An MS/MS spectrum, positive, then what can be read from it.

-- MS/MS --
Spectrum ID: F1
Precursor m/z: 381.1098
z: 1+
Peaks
220.990: 1.00 / 285.123: 0.35 / 127.087: 0.21 "C6H11N2O+" / 257.128: 0.14 "C15H17N2O2+ loss of C2H4O4S" / 84.081: 0.11 "C5H10N+" / 159.044: 0.09 "C10H7O2+" / 142.086: 0.07 "C7H12NO2+" / 100.076: 0.07 "C5H10NO+"
267.113: 0.07 "C16H15N2O2+ loss of CH6O4S" / 250.017: 0.06 "C11H8NO4S+ loss of C6H13NO2" / 126.079: 0.05 / 175.063: 0.05 / 223.006: 0.05 "C10H7O4S+ loss of C7H14N2O2" / 349.086: 0.04 "C16H17N2O5S+ loss of CH4O" / 221.993: 0.04 / 239.118: 0.04
69.070: 0.04 / 88.040: 0.03 / 112.076: 0.03 / 242.117: 0.03 / 158.060: 0.03 / 163.038: 0.02 / 286.127: 0.02 / 185.035: 0.02
175.038: 0.02
ID: Best ion formula, uncertain: C17H21N2O6S+. This ion alone may not settle the call. It comes off at 1156 s.

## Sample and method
Source given for the study: environmental samples
Material: fracking fluid
Method: carboxylic derivatization
Dataset: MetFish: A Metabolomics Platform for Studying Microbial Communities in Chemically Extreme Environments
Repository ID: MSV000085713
